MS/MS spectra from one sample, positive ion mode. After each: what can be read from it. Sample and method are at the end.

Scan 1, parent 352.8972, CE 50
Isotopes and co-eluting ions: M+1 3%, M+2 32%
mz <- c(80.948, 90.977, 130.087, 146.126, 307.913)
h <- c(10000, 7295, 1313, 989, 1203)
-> Likely inorganic or metal-containing ion. Retention time: 8.4 min.

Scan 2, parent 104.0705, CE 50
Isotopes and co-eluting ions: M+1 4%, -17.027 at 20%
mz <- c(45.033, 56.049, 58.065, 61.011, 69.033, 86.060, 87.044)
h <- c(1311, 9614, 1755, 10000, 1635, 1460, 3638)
assignment <- c("C2H5O+ (C2H5NO lost)", "C3H6N+ (CH4O2 lost)", "C3H8N+ (CH2O2 lost)", NA, "C4H5O+ (H2O + NH3 lost)", "C4H8NO+ (H2O lost)", "C4H7O2+ (NH3 lost)")
-> C4H10NO2+; most likely C4H9NO2 as [M+H]+. No structure assigned. Retention time: 8.4 min.
Ranked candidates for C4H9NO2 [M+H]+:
- (3-aminooxetan-3-yl)methanol, NC1(CO)COC1 (11%)
- other (89%)

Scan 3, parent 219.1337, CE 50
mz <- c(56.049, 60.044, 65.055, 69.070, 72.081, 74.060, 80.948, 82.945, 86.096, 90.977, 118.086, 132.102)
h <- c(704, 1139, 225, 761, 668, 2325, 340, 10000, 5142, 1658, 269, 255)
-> C9H19N2O4+; most likely C9H18N2O4 as [M+H]+. No structure assigned. Much of the strong signal is not assigned to this ion. The spectrum may be mixed. Retention time: 8.4 min.

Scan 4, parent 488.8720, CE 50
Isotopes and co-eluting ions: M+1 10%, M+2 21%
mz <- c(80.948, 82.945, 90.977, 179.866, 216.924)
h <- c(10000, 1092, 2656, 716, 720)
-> Likely inorganic or metal-containing ion. Retention time: 8.4 min.

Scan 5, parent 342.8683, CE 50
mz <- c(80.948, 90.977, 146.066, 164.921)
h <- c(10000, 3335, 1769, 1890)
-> Likely salt cluster ion: C3H3O6Cl2Na6+. Retention time: 8.4 min.

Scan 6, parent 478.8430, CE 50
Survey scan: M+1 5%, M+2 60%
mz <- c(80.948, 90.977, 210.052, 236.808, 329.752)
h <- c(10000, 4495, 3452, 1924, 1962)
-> Likely salt cluster ion: C5H5O10Cl2Na8+. Retention time: 8.4 min.

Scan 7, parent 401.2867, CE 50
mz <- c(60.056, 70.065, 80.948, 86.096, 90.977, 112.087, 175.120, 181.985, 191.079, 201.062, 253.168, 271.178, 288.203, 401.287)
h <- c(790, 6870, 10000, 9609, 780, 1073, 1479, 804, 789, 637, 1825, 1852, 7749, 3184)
assignment <- c(NA, "C4H8N+", NA, "C5H12N+", NA, "C5H10N3+", NA, NA, NA, "C6H9N4O4+", "C14H23NO3+•", NA, "C12H26N5O3+", "C18H37N6O4+ precursor")
-> Ion formula C18H37N6O4+; adduct and structure open. Likely class: Polypeptides. The spectrum may be mixed. Retention time: 8.4 min.

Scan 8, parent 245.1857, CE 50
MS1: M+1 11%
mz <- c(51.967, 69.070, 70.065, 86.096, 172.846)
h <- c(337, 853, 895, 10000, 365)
assignment <- c(NA, "C5H9+", "C4H8N+", "C5H12N+", NA)
-> Tentatively H-Leu-Ile-OH, CCC(C)C(NC(=O)C(N)CC(C)C)C(=O)O or a related isomer (C12H24N2O3, [M+H]+). Likely class: Carboxylic acids and derivatives. Retention time: 8.4 min.

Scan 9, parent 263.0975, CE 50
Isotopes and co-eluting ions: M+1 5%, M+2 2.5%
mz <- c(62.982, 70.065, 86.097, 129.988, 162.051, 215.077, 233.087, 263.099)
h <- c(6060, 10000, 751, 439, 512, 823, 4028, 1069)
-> Precursor loses CH2O to 233.087. Low-mass fragments fit 70.065 C4H8N+. Commonly read as 70.065 (proline immonium), though other structures fit. Retention time: 8.4 min.

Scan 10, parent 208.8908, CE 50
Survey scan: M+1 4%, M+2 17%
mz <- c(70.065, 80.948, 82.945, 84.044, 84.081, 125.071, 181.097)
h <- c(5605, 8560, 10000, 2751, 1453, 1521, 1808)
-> Unknown. Retention time: 8.4 min.

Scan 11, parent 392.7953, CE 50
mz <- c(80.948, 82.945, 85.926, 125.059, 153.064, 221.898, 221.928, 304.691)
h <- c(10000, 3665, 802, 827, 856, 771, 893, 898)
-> Likely inorganic or metal-containing ion. Retention time: 8.4 min.

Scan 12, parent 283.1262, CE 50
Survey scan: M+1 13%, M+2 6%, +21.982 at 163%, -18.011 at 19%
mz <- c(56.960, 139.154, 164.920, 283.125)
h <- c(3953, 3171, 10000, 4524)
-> Ion formula C11H20N2NaO5+; adduct and structure open. This scan alone may not settle the call. Much of the strong signal is not assigned to this ion. Retention time: 8.5 min.

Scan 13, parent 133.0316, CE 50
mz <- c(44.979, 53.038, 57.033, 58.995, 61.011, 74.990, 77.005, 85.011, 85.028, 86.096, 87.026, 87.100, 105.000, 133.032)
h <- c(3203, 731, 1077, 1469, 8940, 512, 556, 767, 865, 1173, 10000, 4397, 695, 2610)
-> Precursor loses CH2O2 to 87.026. Low-mass fragments fit 85.028 C4H5O2+, 57.033 C3H5O+, 53.038 C4H5+. The spectrum may be mixed. Retention time: 8.5 min.

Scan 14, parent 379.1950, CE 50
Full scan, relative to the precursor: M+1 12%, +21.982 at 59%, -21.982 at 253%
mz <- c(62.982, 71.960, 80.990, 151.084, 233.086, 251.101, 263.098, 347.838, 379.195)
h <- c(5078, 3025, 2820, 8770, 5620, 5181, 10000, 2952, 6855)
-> Ion formula probably C16H28N4NaO5+. This scan alone may not settle the call. Retention time: 8.5 min.

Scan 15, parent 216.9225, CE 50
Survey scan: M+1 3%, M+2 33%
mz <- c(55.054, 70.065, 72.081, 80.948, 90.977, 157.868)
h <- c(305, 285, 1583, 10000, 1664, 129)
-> Likely salt cluster ion: C2H2O4ClNa4+. Retention time: 8.5 min.

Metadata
Organism or sample type: Escherichia coli
Acquired on: Thermo Orbitrap Exploris 240
Dose: 4x MIC
Strain: clinical isolate
Material: culture supernatant
Time: 2 h
Dataset: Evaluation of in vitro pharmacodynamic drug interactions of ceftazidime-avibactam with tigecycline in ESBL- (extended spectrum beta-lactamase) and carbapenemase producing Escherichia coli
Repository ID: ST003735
